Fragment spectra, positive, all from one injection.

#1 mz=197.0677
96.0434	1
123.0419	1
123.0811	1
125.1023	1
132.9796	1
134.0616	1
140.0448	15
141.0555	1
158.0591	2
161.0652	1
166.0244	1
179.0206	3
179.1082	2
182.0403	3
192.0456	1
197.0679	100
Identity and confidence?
Likely formula C7H8N4O3 ([M+H]+, ion C7H9N4O3+). tR 78 s.
Annotated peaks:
  96.0434 C5H6NO+
  140.0448 C5H6N3O2+ loss of C2H3NO
  166.0244 C6H4N3O3+ loss of CH5N
  197.0679 C7H9N4O3+ (precursor)
Chance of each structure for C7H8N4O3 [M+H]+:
  1,7-dimethyluric acid, Cn1c(=O)[nH]c2[nH]c(=O)n(C)c2c1=O: 0.39
  1,9-dimethyluric acid, Cn1c(=O)[nH]c2c([nH]c(=O)n2C)c1=O: 0.10
  something else: 0.51

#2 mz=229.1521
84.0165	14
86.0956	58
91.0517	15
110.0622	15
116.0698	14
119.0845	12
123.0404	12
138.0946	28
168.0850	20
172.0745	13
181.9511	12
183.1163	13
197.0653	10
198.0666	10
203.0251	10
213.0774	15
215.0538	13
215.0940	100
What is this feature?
By mass alone: 116.0698 C5H10NO2+, 86.0956 C5H12N+. Possible markers: 86.0956 (leucine or isoleucine immonium). tR 78 s.

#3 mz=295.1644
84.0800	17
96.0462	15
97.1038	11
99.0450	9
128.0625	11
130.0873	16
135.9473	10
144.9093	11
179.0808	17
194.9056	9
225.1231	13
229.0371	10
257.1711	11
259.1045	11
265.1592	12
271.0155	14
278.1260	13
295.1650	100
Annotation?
Ion formula probably C15H23N2O4+. The call may need more than this one scan. tR 80 s.

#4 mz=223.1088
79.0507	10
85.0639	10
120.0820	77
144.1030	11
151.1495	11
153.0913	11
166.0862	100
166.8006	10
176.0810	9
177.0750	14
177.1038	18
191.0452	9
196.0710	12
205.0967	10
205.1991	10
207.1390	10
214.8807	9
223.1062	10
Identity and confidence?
[M+H]+ of C11H14N2O3; a weak lead is Glycyl-phenylalanine, NCC(=O)NC(Cc1ccccc1)C(=O)O or something close to it. tR 83 s.

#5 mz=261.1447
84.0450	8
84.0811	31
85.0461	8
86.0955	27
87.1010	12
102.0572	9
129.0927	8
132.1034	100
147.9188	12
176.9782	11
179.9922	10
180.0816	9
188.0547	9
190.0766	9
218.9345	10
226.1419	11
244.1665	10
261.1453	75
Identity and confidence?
Ion formula probably C11H21N2O5+. tR 86 s.

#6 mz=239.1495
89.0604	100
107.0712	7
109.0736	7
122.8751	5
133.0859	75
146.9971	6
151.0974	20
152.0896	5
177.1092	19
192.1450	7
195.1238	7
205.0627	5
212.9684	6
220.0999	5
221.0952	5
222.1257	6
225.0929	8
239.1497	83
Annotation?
[M+H]+ of C10H22O6, probably pentaethylene glycol, OCCOCCOCCOCCOCCO. Likely class: Organooxygen compounds. This scan alone may not settle the call. tR 103 s.
Annotated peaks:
  89.0604 C4H9O2+ from *CCOCCO
  239.1497 C10H23O6+ (precursor)
Chance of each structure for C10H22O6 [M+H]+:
  pentaethylene glycol, OCCOCCOCCOCCOCCO: 0.83
  something else: 0.17

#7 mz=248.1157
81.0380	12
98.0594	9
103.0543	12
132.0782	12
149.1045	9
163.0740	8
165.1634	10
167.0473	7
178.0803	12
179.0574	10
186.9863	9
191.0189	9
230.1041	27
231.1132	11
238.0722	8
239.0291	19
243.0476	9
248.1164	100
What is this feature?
Losses from the precursor: H2O to 230.1041. By mass alone: 103.0543 C8H7+. tR 103 s.

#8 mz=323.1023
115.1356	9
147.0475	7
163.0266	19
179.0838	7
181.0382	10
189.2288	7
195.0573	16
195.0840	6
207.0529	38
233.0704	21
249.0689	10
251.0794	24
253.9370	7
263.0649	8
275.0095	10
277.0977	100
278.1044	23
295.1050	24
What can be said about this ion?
Ion formula probably C18H15N2O4+. tR 105 s.
Annotated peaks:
  163.0266 C8H5NO3+•
  207.0529 C10H9NO4+•
  233.0704 C15H9N2O+ loss of C3H6O3
  277.0977 C17H13N2O2+ loss of CH2O2
  278.1044 C17H14N2O2+•

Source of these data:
Sample origin: Homo sapiens
Mass spectrometer: maXis impact HD
Run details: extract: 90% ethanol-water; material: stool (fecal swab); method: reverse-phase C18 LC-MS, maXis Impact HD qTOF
Title: American Gut Phase 1 - Metabolomics
Accession: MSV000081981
